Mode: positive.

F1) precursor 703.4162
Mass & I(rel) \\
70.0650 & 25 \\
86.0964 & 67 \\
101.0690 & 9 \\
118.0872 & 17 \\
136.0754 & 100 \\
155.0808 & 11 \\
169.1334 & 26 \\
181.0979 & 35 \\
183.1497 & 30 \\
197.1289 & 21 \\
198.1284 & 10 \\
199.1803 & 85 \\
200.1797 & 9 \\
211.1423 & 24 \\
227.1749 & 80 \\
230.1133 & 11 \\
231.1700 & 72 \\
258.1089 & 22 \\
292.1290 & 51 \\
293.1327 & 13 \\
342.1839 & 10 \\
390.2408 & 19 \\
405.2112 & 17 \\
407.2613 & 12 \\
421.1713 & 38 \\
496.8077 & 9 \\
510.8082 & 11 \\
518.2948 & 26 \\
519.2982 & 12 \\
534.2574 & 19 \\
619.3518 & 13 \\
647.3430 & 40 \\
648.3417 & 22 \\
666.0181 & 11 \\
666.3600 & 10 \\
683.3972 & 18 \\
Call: Fragments with one fitting formula: 169.1334 C9H17N2O+, 86.0964 C5H12N+, 70.0650 C4H8N+. Possible markers: 86.0964 (leucine or isoleucine immonium), 70.0650 (proline immonium). RT = 306 s

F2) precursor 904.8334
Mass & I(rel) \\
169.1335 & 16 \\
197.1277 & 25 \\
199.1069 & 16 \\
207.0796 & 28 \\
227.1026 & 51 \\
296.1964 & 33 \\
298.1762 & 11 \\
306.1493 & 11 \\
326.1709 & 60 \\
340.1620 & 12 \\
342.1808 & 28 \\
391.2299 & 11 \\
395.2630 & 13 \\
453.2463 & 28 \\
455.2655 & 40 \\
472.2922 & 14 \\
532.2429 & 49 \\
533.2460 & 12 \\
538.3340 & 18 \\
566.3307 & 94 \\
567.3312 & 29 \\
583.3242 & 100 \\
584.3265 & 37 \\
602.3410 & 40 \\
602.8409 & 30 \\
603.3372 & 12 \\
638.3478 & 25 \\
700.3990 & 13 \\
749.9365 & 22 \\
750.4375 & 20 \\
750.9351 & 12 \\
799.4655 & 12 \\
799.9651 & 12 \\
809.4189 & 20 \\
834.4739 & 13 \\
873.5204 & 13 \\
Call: Fragments with one fitting formula: 169.1335 C9H17N2O+. RT = 307 s

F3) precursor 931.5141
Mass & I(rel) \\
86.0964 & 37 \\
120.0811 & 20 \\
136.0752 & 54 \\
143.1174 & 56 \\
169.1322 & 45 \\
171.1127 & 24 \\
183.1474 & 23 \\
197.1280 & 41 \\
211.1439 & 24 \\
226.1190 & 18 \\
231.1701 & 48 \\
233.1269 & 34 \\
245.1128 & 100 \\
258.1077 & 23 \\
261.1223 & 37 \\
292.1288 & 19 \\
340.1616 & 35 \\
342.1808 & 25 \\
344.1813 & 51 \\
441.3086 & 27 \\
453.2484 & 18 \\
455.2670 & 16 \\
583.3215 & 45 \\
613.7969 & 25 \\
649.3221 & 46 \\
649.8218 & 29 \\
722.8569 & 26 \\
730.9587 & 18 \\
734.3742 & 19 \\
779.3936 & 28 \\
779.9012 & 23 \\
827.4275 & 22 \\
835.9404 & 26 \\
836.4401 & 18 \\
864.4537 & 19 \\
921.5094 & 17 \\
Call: Fragments with one fitting formula: 120.0811 C8H10N+, 86.0964 C5H12N+. Possible markers: 120.0811 (phenylalanine immonium), 86.0964 (leucine or isoleucine immonium). RT = 320 s

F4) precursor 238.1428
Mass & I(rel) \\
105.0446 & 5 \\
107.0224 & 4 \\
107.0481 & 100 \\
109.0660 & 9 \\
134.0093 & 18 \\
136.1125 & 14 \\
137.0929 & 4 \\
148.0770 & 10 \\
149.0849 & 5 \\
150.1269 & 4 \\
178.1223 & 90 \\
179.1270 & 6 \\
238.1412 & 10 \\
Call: Likely formula C13H19NO3 ([M+H]+, ion C13H20NO3+). (p = 0.78). RT = 327 s.
Assigned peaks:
238.1412: C13H20NO3+ (precursor)
178.1223: C11H16NO+ (loss of C2H4O2)
150.1269: C10H16N+ (loss of C3H4O3)
136.1125: C9H14N+
107.0481: C7H7O+

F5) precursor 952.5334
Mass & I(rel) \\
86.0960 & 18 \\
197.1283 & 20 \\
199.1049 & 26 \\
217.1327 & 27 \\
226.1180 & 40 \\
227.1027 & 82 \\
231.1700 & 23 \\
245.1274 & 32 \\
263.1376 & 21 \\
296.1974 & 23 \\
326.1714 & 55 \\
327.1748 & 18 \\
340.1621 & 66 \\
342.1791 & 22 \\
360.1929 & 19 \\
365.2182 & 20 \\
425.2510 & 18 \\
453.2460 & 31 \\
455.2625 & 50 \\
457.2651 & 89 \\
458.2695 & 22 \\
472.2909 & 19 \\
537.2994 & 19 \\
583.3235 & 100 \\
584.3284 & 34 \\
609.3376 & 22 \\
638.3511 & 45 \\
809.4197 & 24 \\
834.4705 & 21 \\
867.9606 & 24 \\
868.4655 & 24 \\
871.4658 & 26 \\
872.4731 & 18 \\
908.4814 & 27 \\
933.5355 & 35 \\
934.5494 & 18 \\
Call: Fragments with one fitting formula: 86.0960 C5H12N+. Possible markers: 86.0960 (leucine or isoleucine immonium). RT = 328 s

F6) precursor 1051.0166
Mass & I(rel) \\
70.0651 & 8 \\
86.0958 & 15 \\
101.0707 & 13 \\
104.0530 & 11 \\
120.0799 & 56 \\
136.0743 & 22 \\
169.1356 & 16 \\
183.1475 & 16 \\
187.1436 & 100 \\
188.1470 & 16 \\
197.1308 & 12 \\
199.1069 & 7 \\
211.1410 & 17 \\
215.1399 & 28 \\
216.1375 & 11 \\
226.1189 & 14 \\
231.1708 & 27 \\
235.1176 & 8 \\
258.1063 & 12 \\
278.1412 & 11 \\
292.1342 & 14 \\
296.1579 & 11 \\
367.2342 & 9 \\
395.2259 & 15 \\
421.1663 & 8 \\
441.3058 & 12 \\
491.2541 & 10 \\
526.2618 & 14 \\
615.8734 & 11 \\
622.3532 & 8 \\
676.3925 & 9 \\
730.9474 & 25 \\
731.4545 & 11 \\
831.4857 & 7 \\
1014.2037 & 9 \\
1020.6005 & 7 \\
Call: Fragments with one fitting formula: 120.0799 C8H10N+, 101.0707 C4H9N2O+, 86.0958 C5H12N+, 70.0651 C4H8N+. Possible markers: 120.0799 (phenylalanine immonium), 86.0958 (leucine or isoleucine immonium). RT = 342 s

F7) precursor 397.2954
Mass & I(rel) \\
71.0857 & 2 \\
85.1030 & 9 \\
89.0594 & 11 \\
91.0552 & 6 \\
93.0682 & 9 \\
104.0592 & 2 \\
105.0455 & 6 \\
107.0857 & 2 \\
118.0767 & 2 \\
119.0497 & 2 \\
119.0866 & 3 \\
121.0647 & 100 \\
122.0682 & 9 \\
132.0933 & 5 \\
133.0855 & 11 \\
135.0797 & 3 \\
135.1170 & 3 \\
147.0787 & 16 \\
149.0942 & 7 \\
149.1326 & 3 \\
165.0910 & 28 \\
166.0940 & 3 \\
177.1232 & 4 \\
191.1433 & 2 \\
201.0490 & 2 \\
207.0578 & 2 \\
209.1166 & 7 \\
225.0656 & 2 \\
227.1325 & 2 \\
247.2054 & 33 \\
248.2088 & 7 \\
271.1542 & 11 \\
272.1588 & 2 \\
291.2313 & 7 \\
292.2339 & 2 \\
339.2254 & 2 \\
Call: Tentatively nonoxynol 4, CCCCCCCCCc1ccc(OCCOCCOCCOCCO)cc1 or a related isomer (C23H40O5, [M+H]+). (p = 0.51). RT = 460 s.
Assigned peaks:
291.2313: C19H31O2+
271.1542: C14H23O5+
247.2054: C17H27O+
209.1166: C12H17O3+
165.0910: C10H13O2+
121.0647: C8H9O+
Structure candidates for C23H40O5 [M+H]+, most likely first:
CCCCCCC(C)(C)c1ccc(OCCOCCOCCOCCO)cc1 (25%)
nonoxynol 4, CCCCCCCCCc1ccc(OCCOCCOCCOCCO)cc1 (19%)
other (56%)

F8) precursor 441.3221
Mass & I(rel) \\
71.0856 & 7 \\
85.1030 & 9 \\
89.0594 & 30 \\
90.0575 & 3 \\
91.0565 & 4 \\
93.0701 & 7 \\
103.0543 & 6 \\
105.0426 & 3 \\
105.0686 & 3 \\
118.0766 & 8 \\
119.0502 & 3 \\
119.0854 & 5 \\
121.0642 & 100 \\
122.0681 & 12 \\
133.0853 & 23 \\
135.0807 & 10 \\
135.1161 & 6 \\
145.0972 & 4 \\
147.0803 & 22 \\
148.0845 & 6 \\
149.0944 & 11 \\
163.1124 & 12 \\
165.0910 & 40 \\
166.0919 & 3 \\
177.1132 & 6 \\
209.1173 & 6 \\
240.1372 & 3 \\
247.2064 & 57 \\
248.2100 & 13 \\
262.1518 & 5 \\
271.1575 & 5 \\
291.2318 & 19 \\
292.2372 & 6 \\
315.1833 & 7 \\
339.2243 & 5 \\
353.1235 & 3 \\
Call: Tentatively CCCCCCCCCc1ccc(OCCOCCOCCOCCOCCO)cc1 or a related isomer (C25H44O6, [M+H]+). Likely class: Phenol ethers. (p = 0.52). RT = 463 s.
Assigned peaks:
291.2318: C19H31O2+
247.2064: C17H27O+
209.1173: C12H17O3+
165.0910: C10H13O2+
147.0803: C10H11O+
135.1161: C10H15+
135.0807: C9H11O+
121.0642: C8H9O+
119.0854: C9H11+
103.0543: C8H7+
93.0701: C7H9+
71.0856: C5H11+
Structure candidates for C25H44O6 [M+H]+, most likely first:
CCCCCCCCCc1ccc(OCCOCCOCCOCCOCCO)cc1 (21%)
CCCCCCC(C)(C)c1ccc(OCCOCCOCCOCCOCCO)cc1 (9%)
CCC(C)CCC(CC)c1ccc(OCCOCCOCCOCCOCCO)cc1 (4%)
other (66%)

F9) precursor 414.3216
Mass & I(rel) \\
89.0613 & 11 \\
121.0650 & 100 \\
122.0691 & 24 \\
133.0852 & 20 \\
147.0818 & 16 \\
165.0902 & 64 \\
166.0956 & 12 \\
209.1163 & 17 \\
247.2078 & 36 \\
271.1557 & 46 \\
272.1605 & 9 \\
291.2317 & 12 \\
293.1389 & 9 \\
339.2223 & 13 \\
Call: Likely formula C23H40O5 ([M+NH4]+, ion C23H44NO5+). A better scan would help confirm this. (p = 0.89). RT = 464 s.
Assigned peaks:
209.1163: C12H17O3+
165.0902: C10H13O2+
121.0650: C8H9O+

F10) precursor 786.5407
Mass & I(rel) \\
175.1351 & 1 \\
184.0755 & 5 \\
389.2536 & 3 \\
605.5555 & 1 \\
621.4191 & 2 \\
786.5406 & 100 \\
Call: Best ion formula, uncertain: C46H77NO7P+. A better scan would help confirm this. (p = 0.72). RT = 606 s.
Assigned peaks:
786.5406: C46H77NO7P+ (precursor)
184.0755: C12H10NO+
175.1351: C12H17N+•

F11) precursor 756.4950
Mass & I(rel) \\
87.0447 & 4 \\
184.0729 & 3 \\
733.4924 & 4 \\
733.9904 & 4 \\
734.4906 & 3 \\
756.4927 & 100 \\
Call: Best ion formula, uncertain: C44H71NO7P+. A better scan would help confirm this. RT = 615 s

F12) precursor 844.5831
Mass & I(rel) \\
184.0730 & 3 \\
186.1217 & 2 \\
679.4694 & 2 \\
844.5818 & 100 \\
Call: Best ion formula, uncertain: C47H84NNaO8P+. A better scan would help confirm this. (p = 0.80). RT = 629 s

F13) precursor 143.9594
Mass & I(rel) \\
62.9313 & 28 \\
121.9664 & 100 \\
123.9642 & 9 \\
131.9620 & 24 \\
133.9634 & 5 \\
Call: Likely inorganic or metal-containing ion. (p = 0.80). RT = 707 s

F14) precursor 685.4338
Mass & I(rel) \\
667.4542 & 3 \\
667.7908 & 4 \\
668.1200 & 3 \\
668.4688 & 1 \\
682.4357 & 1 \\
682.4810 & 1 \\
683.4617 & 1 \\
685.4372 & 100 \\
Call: Best ion formula, uncertain: C42H63NaO4P+. This ion alone may not settle the call. RT = 707 s

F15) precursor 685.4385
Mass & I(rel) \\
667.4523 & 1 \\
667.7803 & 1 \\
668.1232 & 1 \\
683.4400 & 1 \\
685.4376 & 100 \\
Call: Best ion formula, uncertain: C42H63NaO4P+. This ion alone may not settle the call. RT = 709 s

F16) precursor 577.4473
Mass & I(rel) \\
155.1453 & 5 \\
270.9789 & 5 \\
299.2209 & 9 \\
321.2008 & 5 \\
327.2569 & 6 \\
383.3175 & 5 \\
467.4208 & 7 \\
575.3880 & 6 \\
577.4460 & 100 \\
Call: The ion is C33H62NaO6+. A better scan would help confirm this. RT = 709 s

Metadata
Source given for the study: food fermentation metagenome
Mass spectrometer: maXis
Preparation in this study: Standard ethanol extraction; C18 reversed-phase UHPLC on a Bruker maXis Impact, positive polarity LC-MS/MS.
Sample metadata: extract: ethanol; method: C18 RP-UHPLC, positive, maXis Impact; food category: Cheese_cow_hard; material: cheddar cheese
Dataset: GFOP - Food - Plate7 cheese
Tags: Global FoodOmics Food cheese untargeted
